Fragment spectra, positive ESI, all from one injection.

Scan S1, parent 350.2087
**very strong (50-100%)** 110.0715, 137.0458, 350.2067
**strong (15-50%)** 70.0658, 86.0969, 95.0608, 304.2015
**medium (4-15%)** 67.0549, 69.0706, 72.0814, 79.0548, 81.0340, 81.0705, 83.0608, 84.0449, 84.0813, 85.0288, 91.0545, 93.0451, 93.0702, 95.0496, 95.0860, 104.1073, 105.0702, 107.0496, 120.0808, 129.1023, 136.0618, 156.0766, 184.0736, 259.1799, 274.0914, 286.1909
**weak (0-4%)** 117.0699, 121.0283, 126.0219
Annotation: Low-mass fragments fit 156.0766 C6H10N3O2+, 120.0808 C8H10N+, 110.0715 C5H8N3+, 107.0496 C7H7O+, 105.0702 C8H9+, 104.1073 C5H14NO+, 95.0860 C7H11+, 95.0608 C5H7N2+, 95.0496 C6H7O+, 93.0702 C7H9+, 93.0451 C5H5N2+, 91.0545 C7H7+, 86.0969 C5H12N+, 85.0288 C4H5O2+, 84.0813 C5H10N+, 84.0449 C4H6NO+, 83.0608 C4H7N2+, 81.0705 C6H9+, 81.0340 C5H5O+, 79.0548 C6H7+, 72.0814 C4H10N+, 70.0658 C4H8N+, 69.0706 C5H9+, 67.0549 C5H7+. Possible markers: 110.0715 (histidine immonium), 84.0813 (lysine or pipecolate immonium), 70.0658 (proline immonium). Formula: undetermined. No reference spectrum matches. Eluted at 135 s.

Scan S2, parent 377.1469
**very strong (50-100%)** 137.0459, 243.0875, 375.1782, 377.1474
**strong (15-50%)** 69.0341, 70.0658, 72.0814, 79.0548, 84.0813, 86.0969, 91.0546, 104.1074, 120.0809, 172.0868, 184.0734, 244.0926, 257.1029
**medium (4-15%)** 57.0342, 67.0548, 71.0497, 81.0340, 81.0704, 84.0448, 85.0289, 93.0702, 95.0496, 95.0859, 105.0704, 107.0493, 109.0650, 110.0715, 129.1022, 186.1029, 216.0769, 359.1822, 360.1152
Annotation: Low-mass fragments fit 172.0868 C10H10N3+, 120.0809 C8H10N+, 110.0715 C5H8N3+, 109.0650 C7H9O+, 107.0493 C7H7O+, 105.0704 C8H9+, 104.1074 C5H14NO+, 95.0859 C7H11+, 95.0496 C6H7O+, 93.0702 C7H9+, 91.0546 C7H7+, 86.0969 C5H12N+, 85.0289 C4H5O2+, 84.0813 C5H10N+, 84.0448 C4H6NO+, 81.0704 C6H9+, 81.0340 C5H5O+, 79.0548 C6H7+, 72.0814 C4H10N+, 71.0497 C4H7O+, 70.0658 C4H8N+, 69.0341 C4H5O+, 67.0548 C5H7+, 57.0342 C3H5O+. Possible markers: 120.0809 (phenylalanine immonium), 110.0715 (histidine immonium), 104.1074 (choline). Formula: undetermined. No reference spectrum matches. Eluted at 140 s.

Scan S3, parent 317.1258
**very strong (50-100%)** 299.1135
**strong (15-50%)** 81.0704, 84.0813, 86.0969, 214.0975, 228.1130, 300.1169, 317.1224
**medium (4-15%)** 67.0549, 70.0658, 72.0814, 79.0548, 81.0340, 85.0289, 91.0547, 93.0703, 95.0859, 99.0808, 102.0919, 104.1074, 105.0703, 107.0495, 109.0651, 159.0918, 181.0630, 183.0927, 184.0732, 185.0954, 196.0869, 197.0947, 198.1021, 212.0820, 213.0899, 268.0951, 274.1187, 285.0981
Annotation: Low-mass fragments fit 159.0918 C10H11N2+, 109.0651 C7H9O+, 107.0495 C7H7O+, 105.0703 C8H9+, 104.1074 C5H14NO+, 102.0919 C5H12NO+, 99.0808 C6H11O+, 95.0859 C7H11+, 93.0703 C7H9+, 91.0547 C7H7+, 86.0969 C5H12N+, 85.0289 C4H5O2+, 84.0813 C5H10N+, 81.0704 C6H9+, 81.0340 C5H5O+, 79.0548 C6H7+, 72.0814 C4H10N+, 70.0658 C4H8N+, 67.0549 C5H7+. Possible markers: 84.0813 (lysine or pipecolate immonium). Formula: undetermined. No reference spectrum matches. Eluted at 137 s.

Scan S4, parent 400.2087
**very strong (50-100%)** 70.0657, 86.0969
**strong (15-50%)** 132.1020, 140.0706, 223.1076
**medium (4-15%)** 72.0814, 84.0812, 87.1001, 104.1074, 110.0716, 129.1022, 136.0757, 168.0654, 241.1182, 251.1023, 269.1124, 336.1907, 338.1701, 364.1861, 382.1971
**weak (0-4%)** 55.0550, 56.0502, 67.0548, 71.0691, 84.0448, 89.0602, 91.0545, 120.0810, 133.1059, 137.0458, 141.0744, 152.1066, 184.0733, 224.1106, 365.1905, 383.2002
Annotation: Low-mass fragments fit 110.0716 C5H8N3+, 86.0969 C5H12N+, 84.0812 C5H10N+, 72.0814 C4H10N+, 70.0657 C4H8N+. Possible markers: 70.0657 (proline immonium). Tentative formulas, best first: C18H30N3O7+, score 0.10. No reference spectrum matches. Eluted at 138 s.

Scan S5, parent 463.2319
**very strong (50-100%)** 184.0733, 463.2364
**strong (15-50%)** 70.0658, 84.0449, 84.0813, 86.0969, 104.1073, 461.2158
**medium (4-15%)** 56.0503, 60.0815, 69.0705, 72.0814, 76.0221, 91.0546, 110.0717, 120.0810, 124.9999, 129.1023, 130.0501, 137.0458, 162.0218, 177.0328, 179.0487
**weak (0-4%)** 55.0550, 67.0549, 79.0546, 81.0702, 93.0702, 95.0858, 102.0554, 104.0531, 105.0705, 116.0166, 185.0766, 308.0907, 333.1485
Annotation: Low-mass fragments fit 130.0501 C5H8NO3+, 120.0810 C8H10N+, 110.0717 C5H8N3+, 105.0705 C8H9+, 104.1073 C5H14NO+, 95.0858 C7H11+, 93.0702 C7H9+, 91.0546 C7H7+, 86.0969 C5H12N+, 84.0813 C5H10N+, 84.0449 C4H6NO+, 81.0702 C6H9+, 79.0546 C6H7+, 72.0814 C4H10N+, 70.0658 C4H8N+, 69.0705 C5H9+, 67.0549 C5H7+, 60.0815 C3H10N+, 56.0503 C3H6N+. Possible markers: 110.0717 (histidine immonium), 104.1073 (choline), 84.0813 (lysine or pipecolate immonium). Formula: undetermined. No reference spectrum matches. Eluted at 141 s.

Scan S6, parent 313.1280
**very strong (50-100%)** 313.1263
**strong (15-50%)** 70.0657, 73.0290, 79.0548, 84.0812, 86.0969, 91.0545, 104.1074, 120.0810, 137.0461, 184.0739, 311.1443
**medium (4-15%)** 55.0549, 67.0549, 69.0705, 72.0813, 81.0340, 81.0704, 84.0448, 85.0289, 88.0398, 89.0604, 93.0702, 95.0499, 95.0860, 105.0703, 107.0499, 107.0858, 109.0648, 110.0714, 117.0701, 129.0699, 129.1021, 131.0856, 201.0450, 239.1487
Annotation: Low-mass fragments fit 137.0461 C5H5N4O+, 131.0856 C10H11+, 129.0699 C10H9+, 120.0810 C8H10N+, 117.0701 C9H9+, 110.0714 C5H8N3+, 107.0858 C8H11+, 107.0499 C7H7O+, 105.0703 C8H9+, 104.1074 C5H14NO+, 95.0860 C7H11+, 95.0499 C6H7O+, 93.0702 C7H9+, 91.0545 C7H7+, 89.0604 C4H9O2+, 88.0398 C3H6NO2+, 86.0969 C5H12N+, 85.0289 C4H5O2+, 84.0812 C5H10N+, 84.0448 C4H6NO+, 81.0704 C6H9+, 81.0340 C5H5O+, 79.0548 C6H7+, 73.0290 C3H5O2+, 72.0813 C4H10N+, 70.0657 C4H8N+, 69.0705 C5H9+, 67.0549 C5H7+, 55.0549 C4H7+. Possible markers: 120.0810 (phenylalanine immonium), 110.0714 (histidine immonium), 104.1074 (choline). Formula: undetermined. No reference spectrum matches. Eluted at 136 s.

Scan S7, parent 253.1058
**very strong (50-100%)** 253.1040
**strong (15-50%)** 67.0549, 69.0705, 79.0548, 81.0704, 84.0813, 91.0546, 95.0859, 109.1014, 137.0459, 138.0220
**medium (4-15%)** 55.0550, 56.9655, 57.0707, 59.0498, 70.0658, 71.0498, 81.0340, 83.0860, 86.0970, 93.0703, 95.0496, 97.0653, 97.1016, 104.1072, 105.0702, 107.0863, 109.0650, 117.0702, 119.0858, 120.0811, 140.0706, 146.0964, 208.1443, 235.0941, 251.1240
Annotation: Neutral losses: C6H10O5 to 91.0546. Low-mass fragments fit 146.0964 C10H12N+, 120.0811 C8H10N+, 119.0858 C9H11+, 117.0702 C9H9+, 109.1014 C8H13+, 109.0650 C7H9O+, 107.0863 C8H11+, 105.0702 C8H9+, 104.1072 C5H14NO+, 97.1016 C7H13+, 97.0653 C6H9O+, 95.0859 C7H11+, 95.0496 C6H7O+, 93.0703 C7H9+, 91.0546 C7H7+, 86.0970 C5H12N+, 84.0813 C5H10N+, 83.0860 C6H11+, 81.0704 C6H9+, 81.0340 C5H5O+, 79.0548 C6H7+, 71.0498 C4H7O+, 70.0658 C4H8N+, 69.0705 C5H9+, 67.0549 C5H7+, 59.0498 C3H7O+, 57.0707 C4H9+, 55.0550 C4H7+. Possible markers: 120.0811 (phenylalanine immonium), 104.1072 (choline), 91.0546 (benzyl or tropylium). Formula: undetermined. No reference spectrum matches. Eluted at 135 s.

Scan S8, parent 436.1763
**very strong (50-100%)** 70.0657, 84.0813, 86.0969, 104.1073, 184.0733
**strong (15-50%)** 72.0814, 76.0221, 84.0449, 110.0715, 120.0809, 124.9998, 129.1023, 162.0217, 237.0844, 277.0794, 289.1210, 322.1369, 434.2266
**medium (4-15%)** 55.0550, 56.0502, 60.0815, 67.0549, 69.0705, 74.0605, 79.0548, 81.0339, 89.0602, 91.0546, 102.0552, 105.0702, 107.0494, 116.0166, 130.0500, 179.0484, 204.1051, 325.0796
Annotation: Low-mass fragments fit 130.0500 C5H8NO3+, 120.0809 C8H10N+, 110.0715 C5H8N3+, 107.0494 C7H7O+, 105.0702 C8H9+, 104.1073 C5H14NO+, 102.0552 C4H8NO2+, 91.0546 C7H7+, 89.0602 C4H9O2+, 86.0969 C5H12N+, 84.0813 C5H10N+, 84.0449 C4H6NO+, 81.0339 C5H5O+, 79.0548 C6H7+, 74.0605 C3H8NO+, 72.0814 C4H10N+, 70.0657 C4H8N+, 69.0705 C5H9+, 67.0549 C5H7+, 60.0815 C3H10N+, 56.0502 C3H6N+, 55.0550 C4H7+. Possible markers: 120.0809 (phenylalanine immonium), 110.0715 (histidine immonium), 104.1073 (choline). Formula: undetermined. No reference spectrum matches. Eluted at 139 s.

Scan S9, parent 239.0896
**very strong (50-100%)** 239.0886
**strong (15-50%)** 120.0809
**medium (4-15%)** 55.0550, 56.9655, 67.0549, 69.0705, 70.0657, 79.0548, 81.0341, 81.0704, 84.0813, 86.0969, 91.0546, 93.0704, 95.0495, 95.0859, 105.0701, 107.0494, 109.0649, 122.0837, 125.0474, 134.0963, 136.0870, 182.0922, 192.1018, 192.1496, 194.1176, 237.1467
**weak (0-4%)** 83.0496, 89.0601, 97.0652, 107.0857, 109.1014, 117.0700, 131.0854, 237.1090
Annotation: Low-mass fragments fit 136.0870 C7H10N3+, 134.0963 C9H12N+, 131.0854 C10H11+, 120.0809 C8H10N+, 117.0700 C9H9+, 109.1014 C8H13+, 109.0649 C7H9O+, 107.0857 C8H11+, 105.0701 C8H9+, 97.0652 C6H9O+, 95.0859 C7H11+, 95.0495 C6H7O+, 93.0704 C7H9+, 89.0601 C4H9O2+, 86.0969 C5H12N+, 84.0813 C5H10N+, 83.0496 C5H7O+, 81.0704 C6H9+, 81.0341 C5H5O+, 79.0548 C6H7+, 70.0657 C4H8N+, 69.0705 C5H9+, 67.0549 C5H7+, 55.0550 C4H7+. Possible markers: 120.0809 (phenylalanine immonium), 86.0969 (leucine or isoleucine immonium), 84.0813 (lysine or pipecolate immonium). Formula: undetermined. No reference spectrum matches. Eluted at 138 s.

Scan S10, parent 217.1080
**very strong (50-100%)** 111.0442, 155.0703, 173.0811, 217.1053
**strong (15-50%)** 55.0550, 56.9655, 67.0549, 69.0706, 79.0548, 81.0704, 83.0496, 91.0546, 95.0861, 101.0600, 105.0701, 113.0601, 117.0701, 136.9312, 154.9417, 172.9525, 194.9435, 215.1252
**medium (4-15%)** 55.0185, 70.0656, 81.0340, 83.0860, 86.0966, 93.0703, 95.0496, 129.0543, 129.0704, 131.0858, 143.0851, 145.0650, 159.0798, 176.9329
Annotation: Neutral losses: C6H10O5 to 55.0550. Low-mass fragments fit 113.0601 C6H9O2+, 111.0442 C6H7O2+, 101.0600 C5H9O2+, 95.0861 C7H11+, 95.0496 C6H7O+, 93.0703 C7H9+, 86.0966 C5H12N+, 83.0860 C6H11+, 83.0496 C5H7O+, 81.0704 C6H9+, 81.0340 C5H5O+, 79.0548 C6H7+, 70.0656 C4H8N+, 69.0706 C5H9+, 67.0549 C5H7+, 55.0550 C4H7+, 55.0185 C3H3O+. Formula: undetermined. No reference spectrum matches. Eluted at 140 s.

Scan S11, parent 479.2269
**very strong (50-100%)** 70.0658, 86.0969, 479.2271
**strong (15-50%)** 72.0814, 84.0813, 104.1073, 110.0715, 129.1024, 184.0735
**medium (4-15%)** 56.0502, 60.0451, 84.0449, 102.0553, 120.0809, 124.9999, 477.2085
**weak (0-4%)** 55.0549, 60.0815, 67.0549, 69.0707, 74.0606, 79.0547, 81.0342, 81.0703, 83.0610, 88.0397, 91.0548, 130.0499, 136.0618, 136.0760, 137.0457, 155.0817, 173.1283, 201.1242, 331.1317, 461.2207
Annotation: Low-mass fragments fit 136.0760 C8H10NO+, 120.0809 C8H10N+, 110.0715 C5H8N3+, 104.1073 C5H14NO+, 102.0553 C4H8NO2+, 91.0548 C7H7+, 88.0397 C3H6NO2+, 86.0969 C5H12N+, 84.0813 C5H10N+, 84.0449 C4H6NO+, 79.0547 C6H7+, 74.0606 C3H8NO+, 72.0814 C4H10N+, 70.0658 C4H8N+, 69.0707 C5H9+, 67.0549 C5H7+, 60.0815 C3H10N+, 60.0451 C2H6NO+, 56.0502 C3H6N+, 55.0549 C4H7+. Possible markers: 120.0809 (phenylalanine immonium), 110.0715 (histidine immonium), 104.1073 (choline). Formula: undetermined. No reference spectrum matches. Eluted at 138 s.

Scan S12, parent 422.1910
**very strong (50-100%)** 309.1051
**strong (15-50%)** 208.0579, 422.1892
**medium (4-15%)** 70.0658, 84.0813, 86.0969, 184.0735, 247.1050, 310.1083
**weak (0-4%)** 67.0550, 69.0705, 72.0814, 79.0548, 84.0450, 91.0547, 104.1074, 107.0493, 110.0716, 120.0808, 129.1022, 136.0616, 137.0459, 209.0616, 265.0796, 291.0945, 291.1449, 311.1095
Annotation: Low-mass fragments fit 86.0969 C5H12N+, 70.0658 C4H8N+. Formula: undetermined. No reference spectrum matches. Eluted at 138 s.

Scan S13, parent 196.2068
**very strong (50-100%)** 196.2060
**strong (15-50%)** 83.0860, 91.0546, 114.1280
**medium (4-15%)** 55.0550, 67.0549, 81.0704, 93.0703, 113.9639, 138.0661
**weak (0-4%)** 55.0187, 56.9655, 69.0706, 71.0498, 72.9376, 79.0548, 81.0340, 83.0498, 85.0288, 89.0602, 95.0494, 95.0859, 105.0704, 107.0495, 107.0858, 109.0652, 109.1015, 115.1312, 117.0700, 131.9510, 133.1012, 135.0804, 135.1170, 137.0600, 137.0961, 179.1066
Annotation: Likely formula C13H25N ([M+H]+, ion C13H26N+). Confidence 0.82. Eluted at 139 s.
Fragment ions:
55.0550: C4H7+
67.0549: C5H7+
69.0706: C5H9+
79.0548: C6H7+
81.0704: C6H9+
83.0860: C6H11+
93.0703: C7H9+
95.0859: C7H11+
107.0858: C8H11+
109.1015: C8H13+
114.1280: C7H16N+
196.2060: C13H26N+ precursor
Structure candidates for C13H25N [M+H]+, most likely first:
N,N-Dicyclohexylmethylamine, CN(C1CCCCC1)C1CCCCC1, p=15%
other, p=85%

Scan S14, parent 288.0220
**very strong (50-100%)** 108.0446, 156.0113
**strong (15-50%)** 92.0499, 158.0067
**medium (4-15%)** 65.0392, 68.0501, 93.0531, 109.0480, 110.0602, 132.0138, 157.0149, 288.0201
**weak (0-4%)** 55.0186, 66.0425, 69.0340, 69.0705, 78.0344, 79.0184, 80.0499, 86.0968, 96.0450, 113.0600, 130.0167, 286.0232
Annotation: Low-mass fragments fit 108.0446 C6H6NO+, 68.0501 C4H6N+, 65.0392 C5H5+. Formula: undetermined. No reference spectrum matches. Eluted at 138 s.

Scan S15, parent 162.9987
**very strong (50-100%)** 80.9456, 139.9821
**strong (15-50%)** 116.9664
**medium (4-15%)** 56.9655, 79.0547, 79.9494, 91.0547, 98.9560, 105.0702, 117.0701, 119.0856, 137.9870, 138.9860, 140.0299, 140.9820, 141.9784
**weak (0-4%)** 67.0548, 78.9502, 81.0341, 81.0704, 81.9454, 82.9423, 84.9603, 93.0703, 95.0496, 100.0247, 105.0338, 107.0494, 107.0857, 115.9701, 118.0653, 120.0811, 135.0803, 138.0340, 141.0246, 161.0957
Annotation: Likely inorganic or metal-containing ion. Confidence 0.80. Eluted at 138 s.

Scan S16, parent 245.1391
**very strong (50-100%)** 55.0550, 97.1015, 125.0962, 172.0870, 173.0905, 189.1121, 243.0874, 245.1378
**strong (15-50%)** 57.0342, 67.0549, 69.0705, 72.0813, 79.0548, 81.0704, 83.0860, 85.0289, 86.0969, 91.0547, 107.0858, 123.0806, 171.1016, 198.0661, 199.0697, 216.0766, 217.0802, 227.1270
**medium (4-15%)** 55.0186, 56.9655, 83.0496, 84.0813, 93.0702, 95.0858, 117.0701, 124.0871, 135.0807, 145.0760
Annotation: Neutral losses: C6H10O5 to 83.0860. Low-mass fragments fit 172.0870 C10H10N3+, 145.0760 C9H9N2+, 124.0871 C6H10N3+, 107.0858 C8H11+, 97.1015 C7H13+, 95.0858 C7H11+, 93.0702 C7H9+, 86.0969 C5H12N+, 85.0289 C4H5O2+, 84.0813 C5H10N+, 83.0860 C6H11+, 83.0496 C5H7O+, 81.0704 C6H9+, 79.0548 C6H7+, 72.0813 C4H10N+, 69.0705 C5H9+, 67.0549 C5H7+, 57.0342 C3H5O+, 55.0550 C4H7+, 55.0186 C3H3O+. Possible markers: 86.0969 (leucine or isoleucine immonium). Formula: undetermined. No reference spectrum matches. Eluted at 139 s.

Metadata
Source: Mus musculus
Acquired on: Q Exactive
Method: C8 column, positive mode, Q Exactive
Latitude and longitude as deposited: 35.19 N, 97.44 W
Material: heart slices
Extract: methanol-water (1:1)
Data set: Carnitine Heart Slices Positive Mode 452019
